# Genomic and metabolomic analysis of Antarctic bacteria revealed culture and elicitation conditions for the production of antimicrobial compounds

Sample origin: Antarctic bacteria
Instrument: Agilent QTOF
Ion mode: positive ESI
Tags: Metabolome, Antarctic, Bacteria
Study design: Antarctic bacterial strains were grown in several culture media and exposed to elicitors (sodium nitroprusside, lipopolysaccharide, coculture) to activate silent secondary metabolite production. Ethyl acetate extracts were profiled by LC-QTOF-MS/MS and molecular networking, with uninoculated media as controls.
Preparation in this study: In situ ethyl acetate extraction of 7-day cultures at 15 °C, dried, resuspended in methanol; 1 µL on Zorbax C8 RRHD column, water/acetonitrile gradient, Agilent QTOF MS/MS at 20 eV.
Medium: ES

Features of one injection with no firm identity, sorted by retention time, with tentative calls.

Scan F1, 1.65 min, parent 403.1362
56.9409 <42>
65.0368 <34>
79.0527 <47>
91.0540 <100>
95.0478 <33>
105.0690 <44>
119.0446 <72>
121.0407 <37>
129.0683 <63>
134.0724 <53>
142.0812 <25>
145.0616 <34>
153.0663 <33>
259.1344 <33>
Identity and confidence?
Ion formula probably C19H24NaO8+. A better scan would help confirm this.
Fragment ions: 91.0540 C7H7+ | 105.0690 C8H9+ | 145.0616 C8H10NaO+ | 259.1344 C16H19O3+

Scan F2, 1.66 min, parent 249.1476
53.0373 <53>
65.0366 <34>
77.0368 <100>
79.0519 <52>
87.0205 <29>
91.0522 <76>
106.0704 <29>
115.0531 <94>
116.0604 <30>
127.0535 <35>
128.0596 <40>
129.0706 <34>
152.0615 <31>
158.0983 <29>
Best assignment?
Likely formula C15H20O3 ([M+H]+, ion C15H21O3+).

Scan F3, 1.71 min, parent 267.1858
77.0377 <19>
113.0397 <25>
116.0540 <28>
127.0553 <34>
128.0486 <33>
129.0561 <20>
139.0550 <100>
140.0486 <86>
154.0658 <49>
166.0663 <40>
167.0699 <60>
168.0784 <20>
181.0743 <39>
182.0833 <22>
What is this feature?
Probably not a sample metabolite as such: calcium adduct ion, CaC14H29NO+.

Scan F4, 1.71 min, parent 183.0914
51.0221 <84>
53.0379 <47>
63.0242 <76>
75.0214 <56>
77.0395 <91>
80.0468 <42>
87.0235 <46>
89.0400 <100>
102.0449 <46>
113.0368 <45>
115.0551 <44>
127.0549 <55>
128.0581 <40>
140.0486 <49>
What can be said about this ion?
Likely formula C12H10N2 ([M+H]+, ion C12H11N2+).
Fragment ions: 51.0221 C4H3+ | 53.0379 C4H5+ | 63.0242 C5H3+ | 77.0395 C6H5+ | 113.0368 C9H5+ | 115.0551 C9H7+ | 127.0549 C10H7+ | 140.0486 C10H6N+
Structure candidates for C12H10N2 [M+H]+, most likely first: 5,10-dihydrophenazine, c1ccc2c(c1)Nc1ccccc1N2 7% | 9H-carbazol-3-amine, Nc1ccc2[nH]c3ccccc3c2c1 5% | not listed 88%

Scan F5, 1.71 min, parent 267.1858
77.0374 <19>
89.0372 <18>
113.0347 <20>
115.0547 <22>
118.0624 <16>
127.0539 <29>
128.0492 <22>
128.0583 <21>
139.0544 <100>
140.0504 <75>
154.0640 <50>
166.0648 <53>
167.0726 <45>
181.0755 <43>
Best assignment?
Probably not a sample metabolite as such: calcium adduct ion, CaC14H29NO+.

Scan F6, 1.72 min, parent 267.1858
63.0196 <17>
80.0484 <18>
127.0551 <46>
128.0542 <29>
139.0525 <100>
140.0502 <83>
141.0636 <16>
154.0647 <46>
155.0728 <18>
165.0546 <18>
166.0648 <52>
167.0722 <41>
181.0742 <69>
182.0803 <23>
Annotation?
Probably not a sample metabolite as such: calcium adduct ion, CaC14H29NO+.

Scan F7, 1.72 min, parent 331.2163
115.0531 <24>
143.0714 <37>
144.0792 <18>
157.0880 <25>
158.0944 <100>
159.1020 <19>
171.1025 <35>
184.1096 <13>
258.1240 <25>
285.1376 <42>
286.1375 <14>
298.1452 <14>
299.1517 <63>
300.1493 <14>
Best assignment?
[M]+ of C23H27N2; best candidate, uncertain: CN1C(=CC2=[N+](C)c3ccccc3C2(C)C)C(C)(C)c2ccccc21.
Fragment ions: 115.0531 C9H7+ | 144.0792 C10H10N+ | 158.0944 C11H12N+ | 184.1096 C13H14N+
Structure candidates for C23H27N2 [M]+, most likely first: CN1C(=CC2=[N+](C)c3ccccc3C2(C)C)C(C)(C)c2ccccc21 59% | not listed 41%

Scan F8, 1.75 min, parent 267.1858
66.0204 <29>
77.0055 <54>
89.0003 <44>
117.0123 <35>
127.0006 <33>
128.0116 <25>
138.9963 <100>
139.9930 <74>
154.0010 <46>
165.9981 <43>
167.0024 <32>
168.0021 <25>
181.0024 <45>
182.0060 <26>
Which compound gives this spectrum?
Ion formula probably C18H23N2+. A better scan would help confirm this. Much of the strong signal is not assigned to this ion.
